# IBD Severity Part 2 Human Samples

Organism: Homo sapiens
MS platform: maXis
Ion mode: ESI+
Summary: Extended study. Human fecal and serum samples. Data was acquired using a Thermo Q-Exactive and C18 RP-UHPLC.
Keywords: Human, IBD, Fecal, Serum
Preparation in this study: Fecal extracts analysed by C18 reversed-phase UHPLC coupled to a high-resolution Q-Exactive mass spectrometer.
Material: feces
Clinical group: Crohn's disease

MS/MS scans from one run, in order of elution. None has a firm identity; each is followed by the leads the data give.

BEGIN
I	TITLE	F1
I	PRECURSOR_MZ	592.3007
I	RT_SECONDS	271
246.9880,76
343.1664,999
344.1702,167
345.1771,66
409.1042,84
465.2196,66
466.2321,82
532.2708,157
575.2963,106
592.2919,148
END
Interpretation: Best ion formula, uncertain: C29H47NNaO8S+. A better scan would help confirm this.
Fragment ions: 343.1664 C19H28NaO2S+; 592.2919 C29H47NNaO8S+ precursor

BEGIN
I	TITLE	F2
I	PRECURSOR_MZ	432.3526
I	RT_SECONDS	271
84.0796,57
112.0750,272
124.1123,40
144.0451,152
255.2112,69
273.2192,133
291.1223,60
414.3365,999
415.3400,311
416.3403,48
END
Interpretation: Best ion formula, uncertain: C27H46NO3+. A better scan would help confirm this.
Fragment ions: 84.0796 C5H10N+; 112.0750 C6H10NO+; 144.0451 C9H6NO+; 255.2112 C19H27+; 273.2192 C19H29O+; 414.3365 C27H44NO2+

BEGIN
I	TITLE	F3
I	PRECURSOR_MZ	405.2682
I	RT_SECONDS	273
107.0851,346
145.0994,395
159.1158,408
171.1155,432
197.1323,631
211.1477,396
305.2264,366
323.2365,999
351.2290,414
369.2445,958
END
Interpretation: Likely formula C24H36O5 ([M+H]+, ion C24H37O5+). Class: Steroids and steroid derivatives.
Fragment ions: 107.0851 C8H11+; 145.0994 C11H13+; 159.1158 C12H15+; 171.1155 C13H15+; 197.1323 C15H17+; 211.1477 C16H19+; 305.2264 C23H29+; 323.2365 C23H31O+; 351.2290 C24H31O2+; 369.2445 C24H33O3+
Structure candidates for C24H36O5 [M+H]+, most likely first: 9% 7beta-hydroxy-3,12-dioxo-5beta-cholan-24-oate, CC(CCC(=O)O)C1CCC2C3C(O)CC4CC(=O)CCC4(C)C3CC(=O)C12C; 4% 3alpha-Hydroxy-11,12-dioxo-5beta-cholan-24-oic Acid, CC(CCC(=O)O)C1CCC2C3CCC4CC(O)CCC4(C)C3C(=O)C(=O)C12C; 87% none of these

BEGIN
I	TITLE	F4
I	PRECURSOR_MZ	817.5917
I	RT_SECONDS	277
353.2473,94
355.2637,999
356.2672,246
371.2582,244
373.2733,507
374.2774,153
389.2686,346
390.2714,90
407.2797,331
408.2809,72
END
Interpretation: Best ion formula, uncertain: C48H81O10+. Class: Steroids and steroid derivatives.
Fragment ions: 355.2637 C24H35O2+; 371.2582 C24H35O3+; 373.2733 C24H37O3+; 389.2686 C24H37O4+; 407.2797 C24H39O5+
Structure candidates for C24H40O5 [2M+H]+, most likely first: 21% Muricholic acid, CC(CCC(=O)O)C1CCC2C3C(O)C(O)C4CC(O)CCC4(C)C3CCC12C; 79% none of these

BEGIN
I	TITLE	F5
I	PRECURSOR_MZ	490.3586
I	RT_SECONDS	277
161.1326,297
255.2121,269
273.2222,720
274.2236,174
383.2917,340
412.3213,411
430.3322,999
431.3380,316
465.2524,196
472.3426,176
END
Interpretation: Best ion formula, uncertain: C29H48NO5+. A better scan would help confirm this.
Fragment ions: 161.1326 C12H17+; 255.2121 C19H27+; 273.2222 C19H29O+; 383.2917 C26H39O2+; 412.3213 C27H42NO2+; 430.3322 C27H44NO3+; 472.3426 C29H46NO4+

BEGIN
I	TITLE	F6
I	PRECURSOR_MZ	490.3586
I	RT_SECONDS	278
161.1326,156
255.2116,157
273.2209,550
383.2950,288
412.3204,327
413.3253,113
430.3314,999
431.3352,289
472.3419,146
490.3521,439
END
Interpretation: Best ion formula, uncertain: C29H48NO5+. A better scan would help confirm this.
Fragment ions: 161.1326 C12H17+; 255.2116 C19H27+; 273.2209 C19H29O+; 383.2950 C26H39O2+; 412.3204 C27H42NO2+; 430.3314 C27H44NO3+; 472.3419 C29H46NO4+; 490.3521 C29H48NO5+ precursor

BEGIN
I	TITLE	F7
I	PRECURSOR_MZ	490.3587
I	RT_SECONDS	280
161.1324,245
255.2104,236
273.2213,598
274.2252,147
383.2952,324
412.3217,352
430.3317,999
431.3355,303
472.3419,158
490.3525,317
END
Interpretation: Best ion formula, uncertain: C29H48NO5+. A better scan would help confirm this.
Fragment ions: 161.1324 C12H17+; 255.2104 C19H27+; 273.2213 C19H29O+; 383.2952 C26H39O2+; 412.3217 C27H42NO2+; 430.3317 C27H44NO3+; 472.3419 C29H46NO4+; 490.3525 C29H48NO5+ precursor

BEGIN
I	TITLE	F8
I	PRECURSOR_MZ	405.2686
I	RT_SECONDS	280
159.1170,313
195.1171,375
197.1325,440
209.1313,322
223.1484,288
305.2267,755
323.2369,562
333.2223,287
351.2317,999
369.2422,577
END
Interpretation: Likely 3a-7,12-diketo-cholanic-acid, CC(CCC(=O)O)C1CCC2C3C(=O)CC4CC(O)CCC4(C)C3CC(=O)C12C or a close isomer (C24H36O5, [M+H]+). Class: Steroids and steroid derivatives.
Fragment ions: 159.1170 C12H15+; 195.1171 C15H15+; 197.1325 C15H17+; 209.1313 C16H17+; 305.2267 C23H29+; 323.2369 C23H31O+; 333.2223 C24H29O+; 351.2317 C24H31O2+; 369.2422 C24H33O3+
Structure candidates for C24H36O5 [M+H]+, most likely first: 44% 3a-7,12-diketo-cholanic-acid, CC(CCC(=O)O)C1CCC2C3C(=O)CC4CC(O)CCC4(C)C3CC(=O)C12C; 5% CC(CCC(=O)O)C1CC(=O)C2=C3CCC4CC(O)CCC4(C)C3CC(O)C21C; 5% CC12CCC(O)CC1CC(=O)C1(C)C2CC(=O)C2(C)C(CCCC(=O)O)CCC21; 4% 3alpha-Hydroxy-11,12-dioxo-5beta-cholan-24-oic Acid, CC(CCC(=O)O)C1CCC2C3CCC4CC(O)CCC4(C)C3C(=O)C(=O)C12C; 3% 2beta,3beta-Dihydroxy-6-oxo-5alpha-chol-7-en-24-oic acid, CC(CCC(=O)O)C1CCC2C3=CC(=O)C4CC(O)C(O)CC4(C)C3CCC21C; 39% none of these

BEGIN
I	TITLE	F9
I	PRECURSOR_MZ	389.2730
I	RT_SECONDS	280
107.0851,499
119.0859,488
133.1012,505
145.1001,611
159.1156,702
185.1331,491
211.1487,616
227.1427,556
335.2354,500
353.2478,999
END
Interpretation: Tentatively 7-Ketodeoxycholic acid, CC(CCC(=O)O)C1CCC2C3C(=O)CC4CC(O)CCC4(C)C3CC(O)C12C or a related isomer (C24H38O5, [M+H-H2O]+). Class: Steroids and steroid derivatives. A better scan would help confirm this.
Fragment ions: 107.0851 C8H11+; 119.0859 C9H11+; 133.1012 C10H13+; 145.1001 C11H13+; 159.1156 C12H15+; 185.1331 C14H17+; 211.1487 C16H19+; 227.1427 C16H19O+; 335.2354 C24H31O+; 353.2478 C24H33O2+
Structure candidates, most likely first: 20% 7-Ketodeoxycholic acid, CC(CCC(=O)O)C1CCC2C3C(=O)CC4CC(O)CCC4(C)C3CC(O)C12C as [M+H-H2O]+; 4% CC(CCC(=O)O)C1CCC2C3=CCC4CC(O)CCC4(C)C3=CC(O)C21C as [M+H]+; 76% none of these

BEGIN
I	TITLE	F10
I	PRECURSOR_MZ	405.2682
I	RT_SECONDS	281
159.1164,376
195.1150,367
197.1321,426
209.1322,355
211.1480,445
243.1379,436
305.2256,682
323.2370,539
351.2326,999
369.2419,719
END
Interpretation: Likely formula C24H36O5 ([M+H]+, ion C24H37O5+). Class: Steroids and steroid derivatives. A better scan would help confirm this.
Fragment ions: 159.1164 C12H15+; 195.1150 C15H15+; 197.1321 C15H17+; 209.1322 C16H17+; 211.1480 C16H19+; 243.1379 C16H19O2+; 305.2256 C23H29+; 323.2370 C23H31O+; 351.2326 C24H31O2+; 369.2419 C24H33O3+
Structure candidates for C24H36O5 [M+H]+, most likely first: 30% 7beta-hydroxy-3,12-dioxo-5beta-cholan-24-oate, CC(CCC(=O)O)C1CCC2C3C(O)CC4CC(=O)CCC4(C)C3CC(=O)C12C; 10% 3alpha,12alpha-Dihydroxy-6-oxo-5beta-chol-7-en-24-oic Acid, CC(CCC(=O)O)C1CCC2C3=CC(=O)C4CC(O)CCC4(C)C3CC(O)C21C; 60% none of these

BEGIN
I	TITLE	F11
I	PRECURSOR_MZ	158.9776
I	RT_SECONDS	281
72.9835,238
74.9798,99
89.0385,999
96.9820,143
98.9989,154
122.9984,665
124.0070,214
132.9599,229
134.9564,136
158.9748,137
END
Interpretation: Best ion formula, uncertain: C7H5Cl2+.
Fragment ions: 72.9835 C3H2Cl+; 89.0385 C7H5+; 96.9820 C5H2Cl+; 98.9989 C5H4Cl+; 122.9984 C7H4Cl+; 132.9599 C5H3Cl2+; 158.9748 C7H5Cl2+ precursor
Structure candidates for C7H6Cl2O [M+H-H2O]+, most likely first: 22% 2,4-Dichlorobenzyl alcohol, OCc1ccc(Cl)cc1Cl; 4% (2,6-dichlorophenyl)methanol, OCc1c(Cl)cccc1Cl; 74% none of these

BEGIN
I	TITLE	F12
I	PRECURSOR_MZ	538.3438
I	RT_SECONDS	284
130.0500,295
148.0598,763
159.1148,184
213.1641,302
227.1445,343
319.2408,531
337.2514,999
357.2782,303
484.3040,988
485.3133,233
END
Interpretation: The ion is C29H48NO8+. Class: Steroids and steroid derivatives. A better scan would help confirm this.
Fragment ions: 130.0500 C5H8NO3+; 148.0598 C5H10NO4+; 159.1148 C12H15+; 213.1641 C16H21+; 227.1445 C16H19O+; 357.2782 C24H37O2+; 484.3040 C29H42NO5+; 485.3133 C26H45O8+

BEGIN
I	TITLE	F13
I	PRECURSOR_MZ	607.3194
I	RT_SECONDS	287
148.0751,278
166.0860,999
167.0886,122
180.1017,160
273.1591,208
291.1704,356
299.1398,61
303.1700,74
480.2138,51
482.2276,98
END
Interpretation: Best ion formula, uncertain: C33H43N4O7+. Class: Tetrapyrroles and derivatives. A better scan would help confirm this.
Fragment ions: 148.0751 C9H10NO+; 166.0860 C9H12NO2+; 180.1017 C10H14NO2+

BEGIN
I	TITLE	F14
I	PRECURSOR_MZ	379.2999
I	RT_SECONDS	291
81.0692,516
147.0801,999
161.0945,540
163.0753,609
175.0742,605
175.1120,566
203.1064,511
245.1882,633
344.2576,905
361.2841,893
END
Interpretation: Best ion formula, uncertain: C22H39N2O3+.
Fragment ions: 81.0692 C6H9+; 147.0801 C10H11O+; 161.0945 C11H13O+; 163.0753 C10H11O2+; 175.0742 C11H11O2+; 175.1120 C12H15O+; 203.1064 C13H15O2+; 245.1882 C17H25O+; 344.2576 C22H34NO2+; 361.2841 C22H37N2O2+

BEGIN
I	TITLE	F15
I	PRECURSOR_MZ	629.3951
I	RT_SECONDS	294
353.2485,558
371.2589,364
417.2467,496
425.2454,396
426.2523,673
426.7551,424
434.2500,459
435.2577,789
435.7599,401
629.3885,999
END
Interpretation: Best ion formula, uncertain: C33H57O11+. This ion alone may not settle the call.
